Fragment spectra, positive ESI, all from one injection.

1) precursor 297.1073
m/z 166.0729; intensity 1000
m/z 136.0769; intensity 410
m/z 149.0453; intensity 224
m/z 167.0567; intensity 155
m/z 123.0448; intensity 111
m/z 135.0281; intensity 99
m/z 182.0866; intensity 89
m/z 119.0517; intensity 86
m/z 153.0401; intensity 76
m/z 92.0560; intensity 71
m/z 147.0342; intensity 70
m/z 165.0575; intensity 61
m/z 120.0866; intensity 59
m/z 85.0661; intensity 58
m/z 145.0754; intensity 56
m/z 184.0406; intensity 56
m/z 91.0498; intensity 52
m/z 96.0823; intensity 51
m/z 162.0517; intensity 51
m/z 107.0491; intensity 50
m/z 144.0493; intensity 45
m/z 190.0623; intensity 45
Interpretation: Tentative composition C13H17N2O6+. Confidence 0.58. It comes off at 1.0 min.
Possible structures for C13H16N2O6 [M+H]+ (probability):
  NC(CC(=O)NC(Cc1ccc(O)cc1)C(=O)O)C(=O)O, p=21%
  Aspartyltyrosine, NC(CC(=O)O)C(=O)NC(Cc1ccc(O)cc1)C(=O)O, p=16%
  something else, p=63%

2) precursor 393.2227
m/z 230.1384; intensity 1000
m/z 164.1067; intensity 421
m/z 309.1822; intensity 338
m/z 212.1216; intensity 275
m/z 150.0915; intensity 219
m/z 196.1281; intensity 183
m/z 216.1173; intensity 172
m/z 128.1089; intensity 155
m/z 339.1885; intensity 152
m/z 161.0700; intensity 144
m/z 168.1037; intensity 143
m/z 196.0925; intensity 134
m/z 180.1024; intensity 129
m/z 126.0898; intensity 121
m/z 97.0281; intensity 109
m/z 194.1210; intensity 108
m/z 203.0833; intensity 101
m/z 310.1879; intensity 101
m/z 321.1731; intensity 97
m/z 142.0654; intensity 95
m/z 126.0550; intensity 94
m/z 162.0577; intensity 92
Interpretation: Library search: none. No formula scored well. Fragments with one fitting formula: 150.0915 C9H12NO+, 142.0654 C10H8N+, 126.0550 C6H8NO2+. It comes off at 2.5 min.

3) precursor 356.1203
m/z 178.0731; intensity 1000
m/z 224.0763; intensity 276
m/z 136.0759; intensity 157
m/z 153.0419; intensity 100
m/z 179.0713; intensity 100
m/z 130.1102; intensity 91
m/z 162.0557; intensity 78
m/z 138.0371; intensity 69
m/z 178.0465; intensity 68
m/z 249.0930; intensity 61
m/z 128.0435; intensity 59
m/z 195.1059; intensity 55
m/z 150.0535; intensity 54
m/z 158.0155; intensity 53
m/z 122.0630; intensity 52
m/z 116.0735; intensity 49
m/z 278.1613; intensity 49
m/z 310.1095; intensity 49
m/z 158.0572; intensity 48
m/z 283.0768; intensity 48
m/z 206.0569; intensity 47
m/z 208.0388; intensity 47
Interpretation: Tentative composition C13H18N5O7+. Confidence 0.64. It comes off at 2.5 min.
Possible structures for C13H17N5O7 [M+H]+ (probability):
  CC(Nc1nc(O)c2ncn(C3OC(CO)C(O)C3O)c2n1)C(=O)O, p=43%
  something else, p=57%

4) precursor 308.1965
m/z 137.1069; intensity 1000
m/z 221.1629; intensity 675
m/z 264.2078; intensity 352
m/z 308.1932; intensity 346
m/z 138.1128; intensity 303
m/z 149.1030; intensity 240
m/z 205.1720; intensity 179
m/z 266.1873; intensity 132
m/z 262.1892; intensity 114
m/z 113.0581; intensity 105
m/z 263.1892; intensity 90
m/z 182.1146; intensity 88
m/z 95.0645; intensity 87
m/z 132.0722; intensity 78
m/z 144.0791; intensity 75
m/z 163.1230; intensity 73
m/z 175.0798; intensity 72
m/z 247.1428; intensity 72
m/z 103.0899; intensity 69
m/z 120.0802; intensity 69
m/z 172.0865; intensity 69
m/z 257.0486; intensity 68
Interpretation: Composition C16H26N3O3+; not identified further. A better scan would help confirm this. It comes off at 2.5 min.

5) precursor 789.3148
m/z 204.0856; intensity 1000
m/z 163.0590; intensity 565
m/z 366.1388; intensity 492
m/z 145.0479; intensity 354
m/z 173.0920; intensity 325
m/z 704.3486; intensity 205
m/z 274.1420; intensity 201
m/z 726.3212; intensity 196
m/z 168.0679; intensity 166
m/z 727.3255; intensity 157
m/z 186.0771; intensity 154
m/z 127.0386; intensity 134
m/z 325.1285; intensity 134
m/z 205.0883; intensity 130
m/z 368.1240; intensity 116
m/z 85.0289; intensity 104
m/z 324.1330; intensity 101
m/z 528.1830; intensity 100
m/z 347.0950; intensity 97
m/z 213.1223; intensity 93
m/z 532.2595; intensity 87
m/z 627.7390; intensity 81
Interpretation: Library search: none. No formula scored well. Fragments with one fitting formula: 85.0289 C4H5O2+. It comes off at 2.6 min.

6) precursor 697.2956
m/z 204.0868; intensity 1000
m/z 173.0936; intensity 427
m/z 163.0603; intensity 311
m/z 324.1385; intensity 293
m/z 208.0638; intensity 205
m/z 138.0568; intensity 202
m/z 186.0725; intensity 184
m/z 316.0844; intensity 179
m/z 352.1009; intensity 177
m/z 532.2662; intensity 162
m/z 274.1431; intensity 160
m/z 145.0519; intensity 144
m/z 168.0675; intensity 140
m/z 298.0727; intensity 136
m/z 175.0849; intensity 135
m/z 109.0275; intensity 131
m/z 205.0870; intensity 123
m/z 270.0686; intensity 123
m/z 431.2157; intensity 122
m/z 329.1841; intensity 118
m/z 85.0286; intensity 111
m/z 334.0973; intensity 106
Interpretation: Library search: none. No formula scored well. Fragments with one fitting formula: 85.0286 C4H5O2+. It comes off at 2.6 min.

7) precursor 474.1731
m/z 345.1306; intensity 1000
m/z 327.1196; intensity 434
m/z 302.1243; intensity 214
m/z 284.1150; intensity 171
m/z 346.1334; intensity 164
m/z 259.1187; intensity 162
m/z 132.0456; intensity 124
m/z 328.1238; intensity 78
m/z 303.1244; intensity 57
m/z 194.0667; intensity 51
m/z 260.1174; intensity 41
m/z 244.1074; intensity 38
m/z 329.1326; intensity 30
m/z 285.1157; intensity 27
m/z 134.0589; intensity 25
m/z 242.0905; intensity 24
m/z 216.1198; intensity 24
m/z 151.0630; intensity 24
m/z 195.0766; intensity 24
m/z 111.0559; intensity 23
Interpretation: [M+H]+ of C20H23N7O7, probably Folinic acid, Nc1nc(=O)c2c([nH]1)NCC(CNc1ccc(C(=O)NC(CCC(=O)O)C(=O)O)cc1)N2C=O. Class: Carboxylic acids and derivatives. Confidence 0.75. It comes off at 2.6 min.
Possible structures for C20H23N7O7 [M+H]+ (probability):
  Folinic acid, Nc1nc(=O)c2c([nH]1)NCC(CNc1ccc(C(=O)NC(CCC(=O)O)C(=O)O)cc1)N2C=O, p=75%
  CN1C(=O)c2nc(N)nc(=O)n2CC1CNc1ccc(C(=O)NC(CCC(=O)O)C(=O)O)cc1, p=5%
  10-Formyltetrahydrofolate, Nc1nc2c(c(=O)[nH]1)NC(CN(C=O)c1ccc(C(=O)NC(CCC(=O)O)C(=O)O)cc1)CN2, p=3%
  something else, p=17%

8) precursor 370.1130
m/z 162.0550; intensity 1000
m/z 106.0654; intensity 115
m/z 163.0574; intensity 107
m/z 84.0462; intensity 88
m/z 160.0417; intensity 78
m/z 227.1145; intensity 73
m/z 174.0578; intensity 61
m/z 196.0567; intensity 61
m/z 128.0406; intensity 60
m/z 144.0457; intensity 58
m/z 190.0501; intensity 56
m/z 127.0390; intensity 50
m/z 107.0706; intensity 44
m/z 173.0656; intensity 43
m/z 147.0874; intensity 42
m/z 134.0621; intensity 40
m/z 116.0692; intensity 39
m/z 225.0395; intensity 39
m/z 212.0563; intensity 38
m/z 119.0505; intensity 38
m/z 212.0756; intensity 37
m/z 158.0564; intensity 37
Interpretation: Tentative composition C16H20NO9+. Confidence 0.53. It comes off at 2.8 min.

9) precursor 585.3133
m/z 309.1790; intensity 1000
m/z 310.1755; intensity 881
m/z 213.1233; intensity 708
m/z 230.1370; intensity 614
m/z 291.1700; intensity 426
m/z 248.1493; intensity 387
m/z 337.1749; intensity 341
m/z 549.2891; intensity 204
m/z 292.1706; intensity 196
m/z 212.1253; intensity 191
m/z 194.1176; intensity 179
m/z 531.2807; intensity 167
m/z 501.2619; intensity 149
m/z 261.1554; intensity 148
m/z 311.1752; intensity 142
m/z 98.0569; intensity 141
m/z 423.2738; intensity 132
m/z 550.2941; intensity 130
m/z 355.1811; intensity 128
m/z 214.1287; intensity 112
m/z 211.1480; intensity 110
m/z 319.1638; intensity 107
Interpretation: C27H45N4O10+; most likely C27H44N4O10 as [M+H]+. No structure assigned. Confidence 0.83. It comes off at 2.9 min.
Possible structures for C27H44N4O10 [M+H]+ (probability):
  CC(C)CC(NCC(=O)C(O)C(O)C(O)CO)C(=O)N1CCCC1C(=O)N1CCCC1C(=O)N1CCCC1C(=O)O (in silico), p=11%
  CCC(C)C(NCC(=O)C(O)C(O)C(O)CO)C(=O)N1CCCC1C(=O)N1CCCC1C(=O)N1CCCC1C(=O)O (in silico), p=3%
  something else, p=86%

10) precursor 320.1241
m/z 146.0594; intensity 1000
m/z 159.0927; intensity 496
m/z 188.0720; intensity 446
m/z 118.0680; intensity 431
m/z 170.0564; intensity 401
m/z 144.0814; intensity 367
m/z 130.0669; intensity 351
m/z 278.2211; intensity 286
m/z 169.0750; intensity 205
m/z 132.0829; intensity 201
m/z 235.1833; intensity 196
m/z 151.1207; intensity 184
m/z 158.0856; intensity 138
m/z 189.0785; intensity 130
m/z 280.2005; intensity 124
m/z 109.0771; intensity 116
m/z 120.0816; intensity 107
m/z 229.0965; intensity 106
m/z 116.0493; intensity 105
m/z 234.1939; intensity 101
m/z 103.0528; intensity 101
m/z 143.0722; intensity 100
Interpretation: C15H18N3O5+; most likely C15H17N3O5 as [M+H]+. No structure assigned. It comes off at 3.0 min.

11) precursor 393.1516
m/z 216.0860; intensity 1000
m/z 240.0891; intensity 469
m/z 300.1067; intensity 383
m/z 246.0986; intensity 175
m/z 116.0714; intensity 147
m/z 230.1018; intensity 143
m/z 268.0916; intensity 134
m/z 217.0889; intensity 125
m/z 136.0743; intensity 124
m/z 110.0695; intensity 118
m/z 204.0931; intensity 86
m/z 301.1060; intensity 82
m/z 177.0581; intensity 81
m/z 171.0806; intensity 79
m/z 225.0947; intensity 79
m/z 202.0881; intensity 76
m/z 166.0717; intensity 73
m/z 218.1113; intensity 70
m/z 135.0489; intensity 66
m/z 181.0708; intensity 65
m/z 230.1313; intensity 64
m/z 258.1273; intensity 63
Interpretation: Tentative composition C16H21N6O6+. A better scan would help confirm this. Confidence 0.72. It comes off at 3.1 min.
Possible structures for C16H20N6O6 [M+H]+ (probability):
  COC(=O)NC(C(=O)OC)C(O)Cc1c(C)nc2n(C)c3nc[nH]c3c(=O)n12, p=25%
  something else, p=75%

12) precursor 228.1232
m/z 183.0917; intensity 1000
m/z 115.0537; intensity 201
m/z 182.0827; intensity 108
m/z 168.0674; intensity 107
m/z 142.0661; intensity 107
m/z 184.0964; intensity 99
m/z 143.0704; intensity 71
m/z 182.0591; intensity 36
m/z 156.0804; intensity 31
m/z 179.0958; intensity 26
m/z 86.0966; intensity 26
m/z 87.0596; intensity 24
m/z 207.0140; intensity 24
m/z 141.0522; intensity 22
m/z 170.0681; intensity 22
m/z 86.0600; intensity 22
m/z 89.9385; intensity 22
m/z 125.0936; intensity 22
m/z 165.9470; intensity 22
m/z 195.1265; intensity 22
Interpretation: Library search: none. No formula scored well. Fragments with one fitting formula: 143.0704 C7H11O3+. It comes off at 3.1 min.

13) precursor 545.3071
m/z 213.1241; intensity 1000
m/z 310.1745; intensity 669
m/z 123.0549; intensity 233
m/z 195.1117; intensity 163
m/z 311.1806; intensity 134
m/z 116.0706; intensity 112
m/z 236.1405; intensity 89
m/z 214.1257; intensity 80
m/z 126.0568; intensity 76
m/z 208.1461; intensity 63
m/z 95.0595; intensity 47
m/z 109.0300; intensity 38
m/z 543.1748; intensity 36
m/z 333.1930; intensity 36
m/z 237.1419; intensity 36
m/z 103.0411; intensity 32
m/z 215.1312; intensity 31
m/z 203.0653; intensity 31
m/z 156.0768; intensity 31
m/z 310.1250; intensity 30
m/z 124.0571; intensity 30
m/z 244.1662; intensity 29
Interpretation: C27H41N6O6+; most likely C27H40N6O6 as [M+H]+. No structure assigned. Confidence 0.76. It comes off at 3.2 min.

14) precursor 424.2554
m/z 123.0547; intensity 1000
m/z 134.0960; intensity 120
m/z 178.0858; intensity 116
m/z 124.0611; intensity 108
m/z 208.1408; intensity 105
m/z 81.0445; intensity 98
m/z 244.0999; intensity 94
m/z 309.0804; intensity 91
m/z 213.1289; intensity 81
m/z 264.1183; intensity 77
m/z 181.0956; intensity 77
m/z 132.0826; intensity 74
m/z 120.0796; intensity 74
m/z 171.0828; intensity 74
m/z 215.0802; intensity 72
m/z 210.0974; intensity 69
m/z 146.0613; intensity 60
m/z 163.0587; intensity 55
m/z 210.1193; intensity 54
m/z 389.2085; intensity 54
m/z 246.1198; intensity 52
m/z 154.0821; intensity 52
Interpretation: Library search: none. No formula scored well. Fragments with one fitting formula: 134.0960 C9H12N+, 81.0445 C4H5N2+. It comes off at 3.2 min.

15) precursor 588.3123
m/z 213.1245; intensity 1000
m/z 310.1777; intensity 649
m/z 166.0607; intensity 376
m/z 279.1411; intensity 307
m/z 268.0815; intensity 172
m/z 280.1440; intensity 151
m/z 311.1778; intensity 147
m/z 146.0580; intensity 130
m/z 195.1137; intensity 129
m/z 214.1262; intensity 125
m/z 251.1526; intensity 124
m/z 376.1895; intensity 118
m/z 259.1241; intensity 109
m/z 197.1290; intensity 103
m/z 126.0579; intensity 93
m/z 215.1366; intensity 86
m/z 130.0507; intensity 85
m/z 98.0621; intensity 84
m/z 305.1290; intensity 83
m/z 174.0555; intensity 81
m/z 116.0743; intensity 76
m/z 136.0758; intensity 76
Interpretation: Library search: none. No formula scored well. Fragments with one fitting formula: 136.0758 C8H10NO+. It comes off at 3.2 min.

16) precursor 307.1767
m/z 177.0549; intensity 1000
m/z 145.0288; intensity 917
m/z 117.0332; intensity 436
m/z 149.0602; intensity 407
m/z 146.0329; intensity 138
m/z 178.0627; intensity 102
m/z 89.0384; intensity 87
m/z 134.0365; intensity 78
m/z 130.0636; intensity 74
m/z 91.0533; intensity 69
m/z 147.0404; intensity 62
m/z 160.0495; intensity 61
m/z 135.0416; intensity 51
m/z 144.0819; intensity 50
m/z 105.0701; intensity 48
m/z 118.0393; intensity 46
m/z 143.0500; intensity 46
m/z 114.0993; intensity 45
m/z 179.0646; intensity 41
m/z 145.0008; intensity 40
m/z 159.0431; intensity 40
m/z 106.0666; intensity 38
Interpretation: [M+H]+ of C15H22N4O3, probably Feruloyl agmatine, COc1cc(C=CC(=O)NCCCCNC(=N)N)ccc1O. Class: Cinnamic acids and derivatives. Confidence 0.81. It comes off at 3.3 min.
Possible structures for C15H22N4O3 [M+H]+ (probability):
  Feruloyl agmatine, COc1cc(C=CC(=O)NCCCCNC(=N)N)ccc1O, p=81%
  something else, p=19%

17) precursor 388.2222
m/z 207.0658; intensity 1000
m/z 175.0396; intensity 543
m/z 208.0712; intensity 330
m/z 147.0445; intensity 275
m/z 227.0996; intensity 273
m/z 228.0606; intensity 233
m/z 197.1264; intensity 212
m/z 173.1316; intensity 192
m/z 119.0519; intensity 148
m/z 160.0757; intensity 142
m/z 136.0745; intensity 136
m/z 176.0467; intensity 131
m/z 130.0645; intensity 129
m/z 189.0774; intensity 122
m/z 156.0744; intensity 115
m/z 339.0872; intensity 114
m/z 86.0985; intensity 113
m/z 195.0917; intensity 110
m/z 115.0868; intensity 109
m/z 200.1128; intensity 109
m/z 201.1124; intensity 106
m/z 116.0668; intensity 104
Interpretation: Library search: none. No formula scored well. Fragments with one fitting formula: 173.1316 C13H17+, 130.0645 C9H8N+, 115.0868 C5H11N2O+. It comes off at 3.3 min.

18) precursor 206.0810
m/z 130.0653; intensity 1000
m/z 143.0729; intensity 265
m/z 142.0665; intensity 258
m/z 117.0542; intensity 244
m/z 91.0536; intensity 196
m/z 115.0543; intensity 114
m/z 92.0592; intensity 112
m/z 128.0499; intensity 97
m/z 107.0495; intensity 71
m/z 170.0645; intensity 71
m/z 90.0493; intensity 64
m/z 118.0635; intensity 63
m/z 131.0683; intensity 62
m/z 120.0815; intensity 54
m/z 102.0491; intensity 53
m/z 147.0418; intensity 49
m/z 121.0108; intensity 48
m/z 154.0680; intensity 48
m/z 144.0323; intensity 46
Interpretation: [M+H]+ of C11H11NO3; best candidate, uncertain: Indolelactic acid, O=C(O)C(O)Cc1c[nH]c2ccccc12. Class: Indoles and derivatives. Confidence 0.62. It comes off at 3.3 min.
Possible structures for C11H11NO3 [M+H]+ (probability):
  Indolelactic acid, O=C(O)C(O)Cc1c[nH]c2ccccc12, p=62%
  2-hydroxy-3-(1H-indol-6-yl)propanoic acid, O=C(O)C(O)Cc1ccc2cc[nH]c2c1, p=10%
  2-hydroxy-3-(1H-indol-5-yl)propanoic acid, O=C(O)C(O)Cc1ccc2[nH]ccc2c1, p=5%
  something else, p=23%

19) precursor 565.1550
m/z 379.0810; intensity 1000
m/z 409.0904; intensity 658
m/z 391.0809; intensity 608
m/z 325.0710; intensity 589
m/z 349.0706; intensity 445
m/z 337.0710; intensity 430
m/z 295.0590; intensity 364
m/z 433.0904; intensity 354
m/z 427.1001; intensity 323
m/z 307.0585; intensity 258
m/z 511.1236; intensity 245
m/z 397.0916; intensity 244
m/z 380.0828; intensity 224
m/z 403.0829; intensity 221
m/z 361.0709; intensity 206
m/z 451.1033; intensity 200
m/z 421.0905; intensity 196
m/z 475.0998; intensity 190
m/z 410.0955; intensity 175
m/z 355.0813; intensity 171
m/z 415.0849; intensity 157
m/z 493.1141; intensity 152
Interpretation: Composition C26H29O14+; not identified further. Class: Flavonoids. Confidence 1.00. It comes off at 3.3 min.

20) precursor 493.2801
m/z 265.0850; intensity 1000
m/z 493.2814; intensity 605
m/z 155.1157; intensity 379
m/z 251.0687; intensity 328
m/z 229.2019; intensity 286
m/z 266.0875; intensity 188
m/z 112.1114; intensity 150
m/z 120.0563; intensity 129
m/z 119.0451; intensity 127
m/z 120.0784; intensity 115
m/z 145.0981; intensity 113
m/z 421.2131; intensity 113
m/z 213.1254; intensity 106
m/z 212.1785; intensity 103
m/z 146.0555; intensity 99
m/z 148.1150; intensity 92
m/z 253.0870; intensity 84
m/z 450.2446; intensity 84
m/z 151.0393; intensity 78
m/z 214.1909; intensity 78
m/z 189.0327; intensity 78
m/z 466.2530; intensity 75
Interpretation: [M+H]+ of C28H36N4O4; a weak lead is O=C1C2c3cc(ccc3OC2c2ccc(O)cc2)C2CC(O)=NCCCN1CCCCNCCCN2 or something close to it. Class: 2-arylbenzofuran flavonoids. A better scan would help confirm this. Confidence 0.51. It comes off at 3.3 min.
Possible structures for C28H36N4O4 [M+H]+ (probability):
  O=C1C2c3cc(ccc3OC2c2ccc(O)cc2)C2CC(O)=NCCCN1CCCCNCCCN2, p=30%
  O=C1CC2NCCCCNCCCN(CCCN1)C(=O)C1c3cc2ccc3OC1c1ccc(O)cc1, p=7%
  O=C1CC2NCCCNCCCCN(CCCN1)C(=O)C=Cc1ccc(O)c(c1)Oc1ccc2cc1, p=6%
  O=C1CC2NCCCNCCCCN(CCCN1)C(=O)C1c3c(cccc32)OC1c1ccc(O)cc1, p=5%
  something else, p=52%

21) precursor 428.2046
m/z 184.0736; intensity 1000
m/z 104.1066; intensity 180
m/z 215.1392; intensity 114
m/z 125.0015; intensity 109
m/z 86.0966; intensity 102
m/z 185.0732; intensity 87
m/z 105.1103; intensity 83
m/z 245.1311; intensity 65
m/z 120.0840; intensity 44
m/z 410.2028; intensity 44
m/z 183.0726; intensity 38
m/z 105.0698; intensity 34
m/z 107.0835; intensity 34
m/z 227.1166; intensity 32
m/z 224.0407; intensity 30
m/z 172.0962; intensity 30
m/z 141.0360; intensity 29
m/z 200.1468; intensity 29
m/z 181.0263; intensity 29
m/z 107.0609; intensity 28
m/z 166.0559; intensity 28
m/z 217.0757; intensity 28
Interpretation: Fragments: 184.0736 C5H15NO4P+, 104.1066 C5H14NO+, 86.0966 C5H12N+. Probably LPC 9:1;O2, C17H34NO9P, as [M+H]+. Confidence 0.73. It comes off at 3.4 min.

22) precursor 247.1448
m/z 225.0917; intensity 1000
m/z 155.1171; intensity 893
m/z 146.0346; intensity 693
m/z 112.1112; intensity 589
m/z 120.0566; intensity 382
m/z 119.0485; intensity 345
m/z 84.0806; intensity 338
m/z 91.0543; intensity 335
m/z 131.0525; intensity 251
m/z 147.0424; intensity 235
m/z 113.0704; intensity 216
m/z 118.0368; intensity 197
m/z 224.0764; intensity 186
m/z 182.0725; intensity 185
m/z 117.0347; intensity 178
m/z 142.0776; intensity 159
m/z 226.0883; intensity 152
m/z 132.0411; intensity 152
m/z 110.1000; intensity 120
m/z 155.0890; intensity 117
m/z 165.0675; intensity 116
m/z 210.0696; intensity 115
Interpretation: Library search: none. No formula scored well. Fragments with one fitting formula: 112.1112 C7H14N+, 91.0543 C7H7+, 84.0806 C5H10N+. Possible markers: 91.0543 (benzyl or tropylium), 84.0806 (lysine or pipecolate immonium). It comes off at 3.4 min.

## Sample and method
Sample origin: Mus musculus
Mass spectrometer: maXis
Preparation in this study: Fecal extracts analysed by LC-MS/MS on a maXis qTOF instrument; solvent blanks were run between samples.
Sample metadata: method: maXis qTOF, LC-MS/MS; treatment: antibiotics (ampicillin, vancomycin, neomycin, metronidazole) and bile acid gavage; material: feces; time: 24 hours
Dataset: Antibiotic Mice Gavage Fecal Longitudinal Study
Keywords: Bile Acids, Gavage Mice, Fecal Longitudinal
